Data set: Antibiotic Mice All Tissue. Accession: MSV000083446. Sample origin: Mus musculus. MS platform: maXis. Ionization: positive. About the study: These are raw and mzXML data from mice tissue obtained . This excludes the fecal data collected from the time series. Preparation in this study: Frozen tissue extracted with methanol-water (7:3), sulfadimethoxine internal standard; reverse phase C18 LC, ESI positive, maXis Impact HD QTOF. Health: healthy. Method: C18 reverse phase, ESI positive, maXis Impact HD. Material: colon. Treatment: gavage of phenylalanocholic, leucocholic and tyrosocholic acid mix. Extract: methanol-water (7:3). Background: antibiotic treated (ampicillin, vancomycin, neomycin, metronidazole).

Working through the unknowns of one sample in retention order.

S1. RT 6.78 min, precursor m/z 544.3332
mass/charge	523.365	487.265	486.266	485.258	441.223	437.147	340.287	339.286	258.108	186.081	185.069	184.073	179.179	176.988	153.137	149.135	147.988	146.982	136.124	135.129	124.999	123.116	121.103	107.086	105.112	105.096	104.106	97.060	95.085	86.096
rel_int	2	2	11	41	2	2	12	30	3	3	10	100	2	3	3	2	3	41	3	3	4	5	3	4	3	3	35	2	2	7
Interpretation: Losses from the precursor: C3H9N to 485.258. Ion formula probably C26H52NNaO7P+. Likely class: Glycerophospholipids. A better scan would help confirm this.

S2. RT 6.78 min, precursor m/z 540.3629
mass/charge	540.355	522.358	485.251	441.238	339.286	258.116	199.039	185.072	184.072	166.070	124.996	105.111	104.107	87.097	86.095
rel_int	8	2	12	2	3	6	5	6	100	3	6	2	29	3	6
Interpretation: Likely formula C26H54NO8P ([M+H]+, ion C26H55NO8P+).

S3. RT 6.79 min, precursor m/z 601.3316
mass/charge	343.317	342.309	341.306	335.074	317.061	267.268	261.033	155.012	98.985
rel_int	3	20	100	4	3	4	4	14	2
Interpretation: Likely the lipid LPI 18:0 (C27H53O12P, [M+H]+).

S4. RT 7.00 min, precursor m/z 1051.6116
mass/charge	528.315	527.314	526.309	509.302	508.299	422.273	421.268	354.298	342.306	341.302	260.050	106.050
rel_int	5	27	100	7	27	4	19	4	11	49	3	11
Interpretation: Ion formula C48H97N2O18P2+; adduct and structure open. Much of the strong signal is not assigned to this ion.

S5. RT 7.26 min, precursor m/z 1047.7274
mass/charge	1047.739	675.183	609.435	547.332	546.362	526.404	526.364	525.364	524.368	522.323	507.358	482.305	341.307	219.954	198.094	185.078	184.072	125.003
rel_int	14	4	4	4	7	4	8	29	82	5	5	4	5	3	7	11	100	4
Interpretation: Ion formula probably C52H109N2O14P2+. A better scan would help confirm this.

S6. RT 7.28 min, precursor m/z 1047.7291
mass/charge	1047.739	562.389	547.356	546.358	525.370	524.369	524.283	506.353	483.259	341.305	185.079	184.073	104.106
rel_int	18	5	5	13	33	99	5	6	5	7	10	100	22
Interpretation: Ion formula probably C52H109N2O14P2+.

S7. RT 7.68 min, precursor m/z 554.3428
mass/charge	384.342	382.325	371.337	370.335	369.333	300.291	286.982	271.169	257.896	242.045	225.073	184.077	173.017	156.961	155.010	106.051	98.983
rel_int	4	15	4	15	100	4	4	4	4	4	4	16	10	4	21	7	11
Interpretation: Likely the lipid LPS 20:0 (C26H52NO9P, [M+H]+).

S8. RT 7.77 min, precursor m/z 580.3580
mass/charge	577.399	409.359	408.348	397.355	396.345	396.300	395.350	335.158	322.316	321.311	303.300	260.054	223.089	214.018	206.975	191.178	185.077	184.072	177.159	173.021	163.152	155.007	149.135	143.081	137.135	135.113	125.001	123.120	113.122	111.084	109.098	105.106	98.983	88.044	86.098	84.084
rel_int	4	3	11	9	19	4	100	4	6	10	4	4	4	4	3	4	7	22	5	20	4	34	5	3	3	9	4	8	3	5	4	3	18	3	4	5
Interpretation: Likely the lipid LPS 22:1 (C28H54NO9P, [M+H]+).

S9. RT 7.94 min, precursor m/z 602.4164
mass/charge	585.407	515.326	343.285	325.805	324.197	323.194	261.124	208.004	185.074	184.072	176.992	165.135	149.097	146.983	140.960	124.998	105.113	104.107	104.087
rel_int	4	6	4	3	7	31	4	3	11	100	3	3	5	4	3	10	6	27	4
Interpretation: Ion formula probably C32H61NO7P+. Likely class: Glycerophospholipids.

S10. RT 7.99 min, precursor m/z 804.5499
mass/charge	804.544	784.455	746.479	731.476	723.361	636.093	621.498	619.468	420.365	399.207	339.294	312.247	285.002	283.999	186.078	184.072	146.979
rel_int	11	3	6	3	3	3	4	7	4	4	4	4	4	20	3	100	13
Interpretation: Likely formula C46H78NO8P ([M+H]+, ion C46H79NO8P+).

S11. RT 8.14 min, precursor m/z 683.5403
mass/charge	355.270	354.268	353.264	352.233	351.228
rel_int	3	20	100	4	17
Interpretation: Ion formula probably C38H76NaO8+. A better scan would help confirm this.

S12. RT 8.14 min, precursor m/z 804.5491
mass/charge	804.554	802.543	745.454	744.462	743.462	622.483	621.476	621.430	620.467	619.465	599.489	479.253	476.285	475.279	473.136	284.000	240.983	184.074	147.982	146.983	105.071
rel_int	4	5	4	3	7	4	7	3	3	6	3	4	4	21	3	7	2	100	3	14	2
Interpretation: Likely formula C46H78NO8P ([M+H]+, ion C46H79NO8P+). Likely class: Glycerophospholipids.

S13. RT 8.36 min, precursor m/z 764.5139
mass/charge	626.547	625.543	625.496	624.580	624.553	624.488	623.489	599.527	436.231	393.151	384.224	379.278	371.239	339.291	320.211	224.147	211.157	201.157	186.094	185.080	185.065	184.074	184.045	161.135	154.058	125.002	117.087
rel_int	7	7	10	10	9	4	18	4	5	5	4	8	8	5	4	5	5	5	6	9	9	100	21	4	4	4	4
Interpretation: Ion formula probably C41H76NNaO8P+. Another ion of the same compound would help confirm this.

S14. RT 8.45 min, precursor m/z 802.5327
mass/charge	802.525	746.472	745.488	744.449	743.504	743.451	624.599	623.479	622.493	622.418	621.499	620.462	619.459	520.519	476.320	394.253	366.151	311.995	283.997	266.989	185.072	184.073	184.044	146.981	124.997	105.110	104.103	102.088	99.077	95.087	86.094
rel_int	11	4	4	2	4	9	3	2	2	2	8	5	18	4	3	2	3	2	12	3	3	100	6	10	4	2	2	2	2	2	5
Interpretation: Ion formula probably C46H77NO8P+. Likely class: Glycerophospholipids.

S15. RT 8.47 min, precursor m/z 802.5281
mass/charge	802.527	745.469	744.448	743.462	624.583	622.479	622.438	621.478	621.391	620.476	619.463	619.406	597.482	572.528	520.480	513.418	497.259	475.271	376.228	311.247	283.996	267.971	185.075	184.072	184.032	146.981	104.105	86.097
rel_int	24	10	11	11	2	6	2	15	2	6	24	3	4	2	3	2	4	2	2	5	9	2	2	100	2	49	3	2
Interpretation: Ion formula probably C44H78NNaO8P+. Likely class: Glycerophospholipids. A better scan would help confirm this.
